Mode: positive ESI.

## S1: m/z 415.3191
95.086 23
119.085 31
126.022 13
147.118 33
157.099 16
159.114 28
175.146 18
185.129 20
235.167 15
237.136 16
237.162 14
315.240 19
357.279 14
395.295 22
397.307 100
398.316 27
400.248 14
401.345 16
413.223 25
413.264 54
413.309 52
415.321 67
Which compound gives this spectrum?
The ion is C27H43O3+. RT 6.3 min.

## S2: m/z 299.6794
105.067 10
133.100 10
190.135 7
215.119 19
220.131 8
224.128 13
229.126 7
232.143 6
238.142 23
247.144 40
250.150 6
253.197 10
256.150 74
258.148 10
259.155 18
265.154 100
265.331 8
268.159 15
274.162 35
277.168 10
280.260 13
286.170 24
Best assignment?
Unknown. RT 6.5 min.

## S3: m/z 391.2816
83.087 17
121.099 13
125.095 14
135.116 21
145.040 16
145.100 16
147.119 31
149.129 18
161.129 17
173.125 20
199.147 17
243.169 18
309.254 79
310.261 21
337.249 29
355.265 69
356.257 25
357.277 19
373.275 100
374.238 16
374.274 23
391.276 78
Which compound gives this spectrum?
Losses from the precursor: 3 H2O to 337.249. Low-mass fragments fit 145.100 C11H13+. RT 6.2 min.

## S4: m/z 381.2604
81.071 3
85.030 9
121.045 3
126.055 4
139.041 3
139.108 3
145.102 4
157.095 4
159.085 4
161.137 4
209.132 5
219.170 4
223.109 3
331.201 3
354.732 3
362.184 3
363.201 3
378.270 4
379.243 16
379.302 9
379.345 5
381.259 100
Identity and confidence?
Tentative composition C22H37O5+. This scan alone may not settle the call. RT 6.2 min.

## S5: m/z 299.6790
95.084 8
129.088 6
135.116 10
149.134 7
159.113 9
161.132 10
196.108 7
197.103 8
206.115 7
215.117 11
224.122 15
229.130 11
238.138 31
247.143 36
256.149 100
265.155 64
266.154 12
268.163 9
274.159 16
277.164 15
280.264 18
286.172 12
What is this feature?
Unknown. RT 6.5 min.

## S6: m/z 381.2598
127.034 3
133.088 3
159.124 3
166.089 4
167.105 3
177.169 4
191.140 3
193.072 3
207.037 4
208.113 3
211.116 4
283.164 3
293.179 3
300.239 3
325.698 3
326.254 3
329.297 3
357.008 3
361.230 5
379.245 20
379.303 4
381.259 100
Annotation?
Tentative composition C22H37O5+. This scan alone may not settle the call. RT 6.3 min.

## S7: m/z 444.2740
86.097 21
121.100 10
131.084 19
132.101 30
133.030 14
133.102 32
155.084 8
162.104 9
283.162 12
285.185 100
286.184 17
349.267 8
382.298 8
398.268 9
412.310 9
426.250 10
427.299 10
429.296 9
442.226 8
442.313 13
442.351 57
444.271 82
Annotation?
Tentative composition C26H38NO5+. Estimated probability 0.59. RT 6.2 min.
Peak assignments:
86.097 = C5H12N+
121.100 = C9H13+
131.084 = C10H11+
132.101 = C6H14NO2+
285.185 = C19H25O2+ (loss of C7H13NO3)
398.268 = C25H36NO3+ (loss of CH2O2)
444.271 = C26H38NO5+ precursor

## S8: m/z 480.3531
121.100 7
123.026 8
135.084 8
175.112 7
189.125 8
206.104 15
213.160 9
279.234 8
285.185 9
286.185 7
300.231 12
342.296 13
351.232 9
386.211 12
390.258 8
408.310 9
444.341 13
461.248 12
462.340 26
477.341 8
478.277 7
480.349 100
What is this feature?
Tentative composition C24H50NO8+. This scan alone may not settle the call. RT 6.4 min.

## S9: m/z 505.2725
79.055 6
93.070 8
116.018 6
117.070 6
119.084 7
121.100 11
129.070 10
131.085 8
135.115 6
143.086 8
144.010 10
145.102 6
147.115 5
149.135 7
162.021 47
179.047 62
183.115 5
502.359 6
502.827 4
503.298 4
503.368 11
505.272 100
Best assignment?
Low-mass fragments fit 143.086 C11H11+, 131.085 C10H11+, 129.070 C10H9+, 117.070 C9H9+, 93.070 C7H9+, 79.055 C6H7+. RT 6.6 min.

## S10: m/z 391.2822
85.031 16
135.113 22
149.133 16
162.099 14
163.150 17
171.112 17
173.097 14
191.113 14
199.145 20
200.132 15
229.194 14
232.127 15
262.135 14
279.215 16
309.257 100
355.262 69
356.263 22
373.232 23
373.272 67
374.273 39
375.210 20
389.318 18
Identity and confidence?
The ion is C24H39O4+. Some main peaks are unassigned, so the spectrum may be mixed. RT 6.3 min.

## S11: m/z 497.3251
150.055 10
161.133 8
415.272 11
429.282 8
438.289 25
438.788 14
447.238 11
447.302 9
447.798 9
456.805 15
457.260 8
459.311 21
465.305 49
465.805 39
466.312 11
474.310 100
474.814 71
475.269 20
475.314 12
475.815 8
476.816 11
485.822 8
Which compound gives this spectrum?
Low-mass fragments fit 161.133 C12H17+. RT 6.5 min.

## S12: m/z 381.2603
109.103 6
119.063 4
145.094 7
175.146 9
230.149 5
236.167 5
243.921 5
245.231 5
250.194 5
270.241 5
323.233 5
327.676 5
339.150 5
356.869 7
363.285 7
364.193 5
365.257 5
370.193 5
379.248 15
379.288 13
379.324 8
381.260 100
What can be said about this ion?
Tentative composition C22H37O5+. This scan alone may not settle the call. RT 6.2 min.

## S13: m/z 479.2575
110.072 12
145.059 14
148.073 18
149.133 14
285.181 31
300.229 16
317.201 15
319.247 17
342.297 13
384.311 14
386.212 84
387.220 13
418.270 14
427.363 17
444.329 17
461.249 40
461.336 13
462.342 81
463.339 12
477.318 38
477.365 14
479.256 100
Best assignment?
Tentative composition C25H39N2O5S+. This scan alone may not settle the call. RT 6.4 min.

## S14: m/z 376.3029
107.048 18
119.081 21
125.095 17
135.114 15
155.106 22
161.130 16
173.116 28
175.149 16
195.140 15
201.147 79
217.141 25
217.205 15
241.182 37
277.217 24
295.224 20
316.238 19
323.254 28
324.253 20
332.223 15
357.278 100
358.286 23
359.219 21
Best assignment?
Tentative composition C20H42NO5+. This scan alone may not settle the call. Some main peaks are unassigned, so the spectrum may be mixed. RT 6.3 min.

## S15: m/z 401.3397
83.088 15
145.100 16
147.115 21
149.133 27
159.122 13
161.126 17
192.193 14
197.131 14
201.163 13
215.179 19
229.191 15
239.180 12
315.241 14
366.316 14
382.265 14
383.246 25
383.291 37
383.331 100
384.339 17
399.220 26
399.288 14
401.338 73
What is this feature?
The ion is C27H45O2+. RT 6.3 min.

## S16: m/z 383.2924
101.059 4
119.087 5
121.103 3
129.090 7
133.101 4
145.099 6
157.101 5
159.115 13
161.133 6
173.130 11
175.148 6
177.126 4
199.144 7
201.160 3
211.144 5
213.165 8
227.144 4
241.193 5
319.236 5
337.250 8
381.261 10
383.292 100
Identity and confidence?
Losses from the precursor: C2H6O to 337.250. Low-mass fragments fit 161.133 C12H17+, 157.101 C12H13+, 133.101 C10H13+. RT 6.5 min.

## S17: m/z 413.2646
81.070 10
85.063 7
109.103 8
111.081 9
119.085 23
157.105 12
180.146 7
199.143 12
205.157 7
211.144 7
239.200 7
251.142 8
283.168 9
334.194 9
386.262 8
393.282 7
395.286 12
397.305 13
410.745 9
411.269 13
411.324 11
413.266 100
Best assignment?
Tentative composition C24H38NaO4+. RT 6.2 min.

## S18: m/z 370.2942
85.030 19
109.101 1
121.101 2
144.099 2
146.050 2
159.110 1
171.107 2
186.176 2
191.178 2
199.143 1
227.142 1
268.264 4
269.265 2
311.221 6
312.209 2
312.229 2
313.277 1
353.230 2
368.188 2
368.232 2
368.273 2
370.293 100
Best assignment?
The ion is C21H40NO4+. RT 6.6 min.

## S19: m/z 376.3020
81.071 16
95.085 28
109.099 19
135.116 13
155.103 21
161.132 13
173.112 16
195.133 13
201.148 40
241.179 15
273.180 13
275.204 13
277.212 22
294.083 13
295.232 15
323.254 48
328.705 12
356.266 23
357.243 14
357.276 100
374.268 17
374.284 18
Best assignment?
Tentative composition C20H42NO5+. This scan alone may not settle the call. Some main peaks are unassigned, so the spectrum may be mixed. RT 6.3 min.

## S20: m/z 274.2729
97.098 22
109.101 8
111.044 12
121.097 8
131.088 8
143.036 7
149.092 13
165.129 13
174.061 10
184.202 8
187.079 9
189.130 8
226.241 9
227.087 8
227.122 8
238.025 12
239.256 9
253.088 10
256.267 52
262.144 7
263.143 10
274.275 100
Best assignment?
Unknown. RT 6.3 min.

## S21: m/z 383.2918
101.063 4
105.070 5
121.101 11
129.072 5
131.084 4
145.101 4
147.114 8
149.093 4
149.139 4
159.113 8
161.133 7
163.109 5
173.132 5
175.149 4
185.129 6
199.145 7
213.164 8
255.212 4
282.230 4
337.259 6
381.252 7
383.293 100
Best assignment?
Tentative composition C26H39O2+. RT 6.5 min.

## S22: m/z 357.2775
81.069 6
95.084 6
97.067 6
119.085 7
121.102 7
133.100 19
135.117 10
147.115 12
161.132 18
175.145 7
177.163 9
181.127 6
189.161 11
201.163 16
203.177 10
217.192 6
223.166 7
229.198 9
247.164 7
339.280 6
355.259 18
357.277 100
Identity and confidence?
Tentative composition C24H37O2+. This scan alone may not settle the call. RT 6.6 min.

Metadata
Organism or sample type: Mus musculus
Instrument: maXis
Preparation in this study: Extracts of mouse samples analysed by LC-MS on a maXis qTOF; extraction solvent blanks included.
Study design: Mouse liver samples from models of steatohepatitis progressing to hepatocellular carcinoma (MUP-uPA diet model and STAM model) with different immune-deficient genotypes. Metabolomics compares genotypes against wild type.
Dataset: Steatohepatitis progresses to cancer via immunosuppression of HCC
